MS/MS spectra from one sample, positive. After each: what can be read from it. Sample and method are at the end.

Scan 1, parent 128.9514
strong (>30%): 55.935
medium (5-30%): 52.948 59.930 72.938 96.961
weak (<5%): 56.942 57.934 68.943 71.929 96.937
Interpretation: Likely inorganic or metal-containing ion. (p = 0.80).

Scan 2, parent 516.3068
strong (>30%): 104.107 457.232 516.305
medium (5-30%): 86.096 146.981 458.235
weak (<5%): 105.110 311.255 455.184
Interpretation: Losses from the precursor: C3H9N to 457.232. Fragments with one fitting formula: 104.107 C5H14NO+, 86.096 C5H12N+. Formula candidates: C24H48NNaO7P+ 0.47; C28H42N3O6+ 0.18. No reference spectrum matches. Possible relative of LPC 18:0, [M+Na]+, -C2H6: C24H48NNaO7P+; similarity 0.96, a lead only.

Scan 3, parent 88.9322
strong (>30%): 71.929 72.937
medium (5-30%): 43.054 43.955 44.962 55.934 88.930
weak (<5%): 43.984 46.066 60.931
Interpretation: Likely inorganic or metal-containing ion. (p = 0.80).

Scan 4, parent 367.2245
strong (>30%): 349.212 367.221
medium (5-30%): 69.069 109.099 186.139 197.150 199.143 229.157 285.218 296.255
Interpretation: Losses from the precursor: H2O to 349.212. Tentative composition C22H32NaO3+. (p = 0.80).

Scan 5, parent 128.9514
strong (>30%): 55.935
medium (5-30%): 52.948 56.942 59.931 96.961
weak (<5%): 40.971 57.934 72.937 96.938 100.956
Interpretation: Likely inorganic or metal-containing ion. (p = 0.80).

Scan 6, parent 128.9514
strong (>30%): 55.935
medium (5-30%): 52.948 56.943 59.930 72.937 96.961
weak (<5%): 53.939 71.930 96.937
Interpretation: Likely inorganic or metal-containing ion. (p = 0.80).

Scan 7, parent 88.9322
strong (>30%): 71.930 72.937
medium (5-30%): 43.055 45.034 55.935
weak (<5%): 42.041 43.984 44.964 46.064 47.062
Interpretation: Likely inorganic or metal-containing ion. (p = 0.80).

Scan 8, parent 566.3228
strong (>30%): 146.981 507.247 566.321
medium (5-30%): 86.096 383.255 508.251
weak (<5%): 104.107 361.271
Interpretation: Losses from the precursor: C3H9N to 507.247. Probably LPC 20:4, C28H50NO7P, as [M+Na]+. (p = 0.86).

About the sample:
Organism or sample type: Homo sapiens
Mass spectrometer: 6545 Q-TOF LC/MS
Data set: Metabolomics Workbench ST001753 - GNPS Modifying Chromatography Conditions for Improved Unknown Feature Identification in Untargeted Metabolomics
